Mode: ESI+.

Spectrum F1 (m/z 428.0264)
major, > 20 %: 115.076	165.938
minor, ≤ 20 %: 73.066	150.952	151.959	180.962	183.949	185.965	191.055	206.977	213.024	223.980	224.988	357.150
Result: Small ions: 115.076 C6H11O2+, 73.066 C4H9O+. RT 170 s.

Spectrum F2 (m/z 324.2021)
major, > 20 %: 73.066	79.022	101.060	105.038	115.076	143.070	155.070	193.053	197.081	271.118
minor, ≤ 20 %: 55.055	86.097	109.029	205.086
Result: Best ion formula, uncertain: C14H30NO7+. The call may need more than this one scan. Confidence 0.56. RT 171 s.
Peak formulas, by exact mass: 55.055: C4H7+; 73.066: C4H9O+; 101.060: C5H9O2+; 109.029: C6H5O2+; 115.076: C6H11O2+; 143.070: C7H11O3+; 155.070: C8H11O3+

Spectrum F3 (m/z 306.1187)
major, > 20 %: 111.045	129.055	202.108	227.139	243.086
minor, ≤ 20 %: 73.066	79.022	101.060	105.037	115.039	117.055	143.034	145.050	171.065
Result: Small ions: 129.055 C6H9O3+, 117.055 C5H9O3+, 115.039 C5H7O3+, 111.045 C6H7O2+, 101.060 C5H9O2+, 73.066 C4H9O+. RT 170 s.

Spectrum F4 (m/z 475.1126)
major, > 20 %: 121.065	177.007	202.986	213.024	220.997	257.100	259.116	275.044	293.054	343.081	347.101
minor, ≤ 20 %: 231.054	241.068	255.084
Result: Probably not a sample metabolite as such: iron adduct ion, FeC16H27N4O9+. Confidence 0.53. RT 168 s.

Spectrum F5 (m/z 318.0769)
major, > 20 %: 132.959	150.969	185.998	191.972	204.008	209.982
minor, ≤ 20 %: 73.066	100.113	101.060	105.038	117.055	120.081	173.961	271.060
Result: Small ions: 120.081 C8H10N+, 117.055 C5H9O3+, 101.060 C5H9O2+, 100.113 C6H14N+, 73.066 C4H9O+. Commonly read as 120.081 (phenylalanine immonium), though other structures fit. RT 166 s.

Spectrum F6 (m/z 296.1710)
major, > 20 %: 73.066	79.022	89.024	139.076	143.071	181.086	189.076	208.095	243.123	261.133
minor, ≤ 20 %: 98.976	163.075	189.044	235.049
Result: Ion C12H26NO7+, likely [M+NH4]+ of C12H22O7; structure open. Confidence 0.85. RT 166 s.
Peak formulas, by exact mass: 73.066: C4H9O+; 89.024: C3H5O3+; 139.076: C8H11O2+; 143.071: C7H11O3+; 163.075: C10H11O2+; 181.086: C10H13O3+; 243.123: C12H19O5+ (loss of 2 H2O + NH3); 261.133: C12H21O6+ (loss of H2O + NH3)

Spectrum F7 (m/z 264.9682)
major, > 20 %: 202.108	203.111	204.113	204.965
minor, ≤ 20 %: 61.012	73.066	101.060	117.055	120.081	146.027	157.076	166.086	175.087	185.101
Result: Unknown. RT 174 s.

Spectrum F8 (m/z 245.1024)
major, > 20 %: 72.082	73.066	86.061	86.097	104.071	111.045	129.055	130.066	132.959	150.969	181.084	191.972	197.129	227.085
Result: Small ions: 130.066 C9H8N+, 129.055 C6H9O3+, 111.045 C6H7O2+, 104.071 C4H10NO2+, 86.097 C5H12N+, 86.061 C4H8NO+, 73.066 C4H9O+, 72.082 C4H10N+. Commonly read as 130.066 (indole methylene), 86.097 (leucine or isoleucine immonium), though other structures fit. RT 168 s.

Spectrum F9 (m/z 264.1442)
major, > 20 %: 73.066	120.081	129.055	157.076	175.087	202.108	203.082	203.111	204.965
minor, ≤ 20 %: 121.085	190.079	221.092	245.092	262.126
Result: Ion C11H22NO6+, likely [M+H]+ of C11H21NO6; structure open. RT 169 s.

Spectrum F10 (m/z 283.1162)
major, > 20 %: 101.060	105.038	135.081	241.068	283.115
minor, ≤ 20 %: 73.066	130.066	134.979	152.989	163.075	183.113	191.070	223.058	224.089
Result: Small ions: 130.066 C9H8N+, 101.060 C5H9O2+, 73.066 C4H9O+. Commonly read as 130.066 (indole methylene), though other structures fit. RT 169 s.

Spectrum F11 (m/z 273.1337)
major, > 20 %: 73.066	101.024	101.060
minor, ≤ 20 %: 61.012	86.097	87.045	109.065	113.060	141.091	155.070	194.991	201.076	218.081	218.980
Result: Neutral losses: C5H8O4 to 141.091. Small ions: 113.060 C6H9O2+, 109.065 C7H9O+, 101.060 C5H9O2+, 101.024 C4H5O3+, 87.045 C4H7O2+, 86.097 C5H12N+, 73.066 C4H9O+. Candidate ion formulas, none certain: C13H21O6+, score 0.49. RT 165 s.

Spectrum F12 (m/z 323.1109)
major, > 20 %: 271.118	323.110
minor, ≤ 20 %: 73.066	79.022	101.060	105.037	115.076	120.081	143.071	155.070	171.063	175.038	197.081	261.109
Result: Small ions: 120.081 C8H10N+, 115.076 C6H11O2+, 101.060 C5H9O2+, 73.066 C4H9O+. Commonly read as 120.081 (phenylalanine immonium), though other structures fit. RT 169 s.

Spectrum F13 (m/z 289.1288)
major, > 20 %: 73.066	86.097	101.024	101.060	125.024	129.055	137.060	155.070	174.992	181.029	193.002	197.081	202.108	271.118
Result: Small ions: 129.055 C6H9O3+, 125.024 C6H5O3+, 101.060 C5H9O2+, 101.024 C4H5O3+, 86.097 C5H12N+, 73.066 C4H9O+. Commonly read as 86.097 (leucine or isoleucine immonium), though other structures fit. Candidate ion formulas, none certain: C14H17N4O3+, score 0.24. RT 168 s.

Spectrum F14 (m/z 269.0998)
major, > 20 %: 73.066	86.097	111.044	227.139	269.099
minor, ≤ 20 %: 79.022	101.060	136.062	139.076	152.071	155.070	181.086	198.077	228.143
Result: Small ions: 111.044 C6H7O2+, 101.060 C5H9O2+, 86.097 C5H12N+, 73.066 C4H9O+. Commonly read as 86.097 (leucine or isoleucine immonium), though other structures fit. RT 172 s.

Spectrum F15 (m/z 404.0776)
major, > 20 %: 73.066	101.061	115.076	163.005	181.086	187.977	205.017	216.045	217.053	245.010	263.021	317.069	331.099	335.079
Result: Probably not a sample metabolite as such: iron adduct ion, FeC16H23NO6Na+. Confidence 0.75. RT 168 s.

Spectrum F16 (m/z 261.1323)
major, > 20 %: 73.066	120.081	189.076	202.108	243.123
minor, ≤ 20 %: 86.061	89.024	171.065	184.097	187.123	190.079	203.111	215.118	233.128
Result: Neutral losses: H2O to 243.123. Small ions: 120.081 C8H10N+, 89.024 C3H5O3+, 86.061 C4H8NO+, 73.066 C4H9O+. Commonly read as 120.081 (phenylalanine immonium), though other structures fit. RT 171 s.

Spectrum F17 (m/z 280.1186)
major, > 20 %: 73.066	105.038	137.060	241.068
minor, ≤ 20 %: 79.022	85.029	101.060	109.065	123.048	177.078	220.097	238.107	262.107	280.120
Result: Small ions: 109.065 C7H9O+, 101.060 C5H9O2+, 85.029 C4H5O2+, 73.066 C4H9O+. RT 172 s.

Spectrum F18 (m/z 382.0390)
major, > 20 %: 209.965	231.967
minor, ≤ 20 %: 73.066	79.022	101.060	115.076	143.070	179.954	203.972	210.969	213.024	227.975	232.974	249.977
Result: Small ions: 101.060 C5H9O2+, 73.066 C4H9O+. RT 166 s.

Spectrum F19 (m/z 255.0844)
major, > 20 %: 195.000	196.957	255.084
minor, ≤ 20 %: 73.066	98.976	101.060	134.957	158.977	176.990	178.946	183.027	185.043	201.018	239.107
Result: Small ions: 101.060 C5H9O2+, 73.066 C4H9O+. RT 171 s.

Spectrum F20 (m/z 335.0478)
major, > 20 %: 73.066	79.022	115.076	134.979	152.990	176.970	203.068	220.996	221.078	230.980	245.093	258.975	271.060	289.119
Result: Small ions: 115.076 C6H11O2+, 73.066 C4H9O+. RT 168 s.

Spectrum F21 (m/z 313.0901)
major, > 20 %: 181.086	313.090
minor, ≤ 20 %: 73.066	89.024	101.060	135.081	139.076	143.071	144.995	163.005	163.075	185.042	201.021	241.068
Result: Small ions: 101.060 C5H9O2+, 89.024 C3H5O3+, 73.066 C4H9O+. RT 169 s.

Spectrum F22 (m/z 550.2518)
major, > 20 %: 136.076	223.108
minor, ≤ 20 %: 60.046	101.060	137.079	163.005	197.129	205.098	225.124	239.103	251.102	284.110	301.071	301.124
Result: Ion C25H36N5O9+, likely [M+H]+ of C25H35N5O9; structure open. This scan alone may not settle the call. Confidence 0.87. RT 172 s.
Peak formulas, by exact mass: 60.046: C2H6NO+; 101.060: C5H9O2+; 136.076: C8H10NO+; 197.129: C10H17N2O2+; 205.098: C11H13N2O2+; 223.108: C11H15N2O3+; 225.124: C11H17N2O3+; 239.103: C11H15N2O4+; 251.102: C12H15N2O4+; 284.110: C8H18N3O8+
Ranked candidates for C25H35N5O9 [M+H]+: 0.10 CC(C)CC(NC(=O)C1CCC(=O)N1)C(=O)NC(CO)C(=O)NC(Cc1ccc(O)cc1)C(=O)NCC(=O)O (in silico); 0.03 CCC(C)C(NC(=O)C1CCC(=O)N1)C(=O)NC(CO)C(=O)NC(Cc1ccc(O)cc1)C(=O)NCC(=O)O (in silico); 0.87 none of these

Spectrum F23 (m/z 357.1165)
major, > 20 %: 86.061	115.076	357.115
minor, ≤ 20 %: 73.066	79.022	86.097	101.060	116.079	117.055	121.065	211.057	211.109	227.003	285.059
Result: Small ions: 117.055 C5H9O3+, 115.076 C6H11O2+, 101.060 C5H9O2+, 86.097 C5H12N+, 86.061 C4H8NO+, 73.066 C4H9O+. Commonly read as 86.097 (leucine or isoleucine immonium), though other structures fit. RT 165 s.

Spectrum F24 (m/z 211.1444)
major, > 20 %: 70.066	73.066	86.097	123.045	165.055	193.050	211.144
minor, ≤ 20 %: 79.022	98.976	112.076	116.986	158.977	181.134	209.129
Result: Best ion formula, uncertain: C11H19N2O2+. Confidence 0.87. RT 172 s.
Peak formulas, by exact mass: 70.066: C4H8N+; 73.066: C4H9O+; 86.097: C5H12N+; 112.076: C6H10NO+ (loss of C5H9NO); 123.045: C7H7O2+ (loss of C4H12N2); 181.134: C10H17N2O+ (loss of CH2O); 211.144: C11H19N2O2+ (precursor)

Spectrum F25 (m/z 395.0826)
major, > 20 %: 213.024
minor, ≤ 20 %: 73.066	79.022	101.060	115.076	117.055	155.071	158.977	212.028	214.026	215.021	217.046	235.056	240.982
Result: Small ions: 117.055 C5H9O3+, 115.076 C6H11O2+, 101.060 C5H9O2+, 73.066 C4H9O+. RT 169 s.

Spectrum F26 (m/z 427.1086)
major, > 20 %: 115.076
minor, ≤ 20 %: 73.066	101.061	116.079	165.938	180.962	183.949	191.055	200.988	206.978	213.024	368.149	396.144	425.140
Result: Small ions: 115.076 C6H11O2+, 101.061 C5H9O2+, 73.066 C4H9O+. RT 173 s.

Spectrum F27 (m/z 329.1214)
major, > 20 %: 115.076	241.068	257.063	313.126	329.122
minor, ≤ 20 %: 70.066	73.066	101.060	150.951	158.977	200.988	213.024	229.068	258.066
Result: Small ions: 115.076 C6H11O2+, 101.060 C5H9O2+, 73.066 C4H9O+, 70.066 C4H8N+. Commonly read as 70.066 (proline immonium), though other structures fit. RT 167 s.

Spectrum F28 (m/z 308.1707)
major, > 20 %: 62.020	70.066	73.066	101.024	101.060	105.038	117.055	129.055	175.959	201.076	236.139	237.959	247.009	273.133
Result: Best ion formula, uncertain: C13H26NO7+. This scan alone may not settle the call. Much of the strong signal is not assigned to this ion. RT 164 s.

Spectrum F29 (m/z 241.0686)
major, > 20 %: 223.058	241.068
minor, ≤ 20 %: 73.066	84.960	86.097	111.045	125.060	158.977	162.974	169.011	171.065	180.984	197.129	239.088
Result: Neutral losses: H2O to 223.058. Small ions: 125.060 C7H9O2+, 111.045 C6H7O2+, 73.066 C4H9O+. RT 172 s.

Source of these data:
Species: Fusarium fujikuroi
Acquired on: Q Exactive
This injection: treatment: conditioned medium of R. solanacearum GMI1000 (ralsolamycin producer); medium: low-nitrogen ICI medium (6 mM NH4NO3); material: culture extract
Data set: Fusarium
MassIVE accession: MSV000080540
